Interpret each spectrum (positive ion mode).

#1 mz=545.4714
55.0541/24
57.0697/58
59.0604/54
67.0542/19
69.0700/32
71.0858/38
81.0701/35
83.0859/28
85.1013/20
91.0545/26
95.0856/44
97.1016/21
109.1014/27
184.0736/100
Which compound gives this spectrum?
By mass alone: 109.1014 C8H13+, 97.1016 C7H13+, 95.0856 C7H11+, 91.0545 C7H7+, 85.1013 C6H13+, 83.0859 C6H11+, 81.0701 C6H9+, 71.0858 C5H11+, 69.0700 C5H9+, 67.0542 C5H7+, 59.0604 C2H7N2+, 57.0697 C4H9+, 55.0541 C4H7+. Commonly read as 91.0545 (benzyl or tropylium), though other structures fit. RT = 15.9 min

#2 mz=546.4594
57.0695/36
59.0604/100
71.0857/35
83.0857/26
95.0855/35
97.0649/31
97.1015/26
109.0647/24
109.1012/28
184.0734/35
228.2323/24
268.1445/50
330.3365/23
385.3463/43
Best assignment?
By mass alone: 109.1012 C8H13+, 109.0647 C7H9O+, 97.1015 C7H13+, 97.0649 C6H9O+, 95.0855 C7H11+, 83.0857 C6H11+, 71.0857 C5H11+, 59.0604 C2H7N2+, 57.0695 C4H9+. RT = 16.0 min

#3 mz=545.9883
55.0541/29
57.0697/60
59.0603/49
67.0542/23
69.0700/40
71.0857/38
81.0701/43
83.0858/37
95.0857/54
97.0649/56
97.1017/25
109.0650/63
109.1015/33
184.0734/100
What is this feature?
By mass alone: 109.1015 C8H13+, 109.0650 C7H9O+, 97.1017 C7H13+, 97.0649 C6H9O+, 95.0857 C7H11+, 83.0858 C6H11+, 81.0701 C6H9+, 71.0857 C5H11+, 69.0700 C5H9+, 67.0542 C5H7+, 59.0603 C2H7N2+, 57.0697 C4H9+, 55.0541 C4H7+. RT = 16.0 min

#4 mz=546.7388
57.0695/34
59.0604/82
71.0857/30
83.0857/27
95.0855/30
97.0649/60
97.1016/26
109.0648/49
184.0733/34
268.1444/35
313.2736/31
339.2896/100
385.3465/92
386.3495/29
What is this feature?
By mass alone: 109.0648 C7H9O+, 97.1016 C7H13+, 97.0649 C6H9O+, 95.0855 C7H11+, 83.0857 C6H11+, 71.0857 C5H11+, 59.0604 C2H7N2+, 57.0695 C4H9+. RT = 16.0 min

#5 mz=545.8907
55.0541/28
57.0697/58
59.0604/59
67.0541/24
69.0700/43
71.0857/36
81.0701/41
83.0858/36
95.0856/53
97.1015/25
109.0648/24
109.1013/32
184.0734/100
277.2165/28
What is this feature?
By mass alone: 109.1013 C8H13+, 109.0648 C7H9O+, 97.1015 C7H13+, 95.0856 C7H11+, 83.0858 C6H11+, 81.0701 C6H9+, 71.0857 C5H11+, 69.0700 C5H9+, 67.0541 C5H7+, 59.0604 C2H7N2+, 57.0697 C4H9+, 55.0541 C4H7+. RT = 16.1 min

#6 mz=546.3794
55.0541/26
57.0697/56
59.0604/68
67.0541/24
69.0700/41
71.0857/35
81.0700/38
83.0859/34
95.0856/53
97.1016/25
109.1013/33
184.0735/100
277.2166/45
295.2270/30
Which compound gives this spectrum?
By mass alone: 109.1013 C8H13+, 97.1016 C7H13+, 95.0856 C7H11+, 83.0859 C6H11+, 81.0700 C6H9+, 71.0857 C5H11+, 69.0700 C5H9+, 67.0541 C5H7+, 59.0604 C2H7N2+, 57.0697 C4H9+, 55.0541 C4H7+. RT = 16.1 min

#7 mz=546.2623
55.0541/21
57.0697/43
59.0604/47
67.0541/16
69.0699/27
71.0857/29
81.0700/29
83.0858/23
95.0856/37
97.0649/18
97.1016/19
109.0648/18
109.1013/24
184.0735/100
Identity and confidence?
Ranked ion formulas (unconfirmed): C28H40N3O6S+ (score 0.25, explains 100%). By mass alone: 109.1013 C8H13+, 109.0648 C7H9O+, 97.1016 C7H13+, 97.0649 C6H9O+, 95.0856 C7H11+, 83.0858 C6H11+, 81.0700 C6H9+, 71.0857 C5H11+, 69.0699 C5H9+, 67.0541 C5H7+, 59.0604 C2H7N2+, 57.0697 C4H9+, 55.0541 C4H7+. RT = 16.2 min

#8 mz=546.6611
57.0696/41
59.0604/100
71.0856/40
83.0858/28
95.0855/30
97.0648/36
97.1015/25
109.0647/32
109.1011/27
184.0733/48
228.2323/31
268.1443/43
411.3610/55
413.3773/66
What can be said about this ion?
By mass alone: 109.1011 C8H13+, 109.0647 C7H9O+, 97.1015 C7H13+, 97.0648 C6H9O+, 95.0855 C7H11+, 83.0858 C6H11+, 71.0856 C5H11+, 59.0604 C2H7N2+, 57.0696 C4H9+. RT = 16.2 min

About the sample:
Organism listed for the study: Water
Preparation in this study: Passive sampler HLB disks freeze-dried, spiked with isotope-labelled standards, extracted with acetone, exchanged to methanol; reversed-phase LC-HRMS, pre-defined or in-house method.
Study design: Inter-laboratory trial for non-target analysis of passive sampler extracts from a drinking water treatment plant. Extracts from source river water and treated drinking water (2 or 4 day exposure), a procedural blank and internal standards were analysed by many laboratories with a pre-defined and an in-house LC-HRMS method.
Material: river water passive sampler extract
Method: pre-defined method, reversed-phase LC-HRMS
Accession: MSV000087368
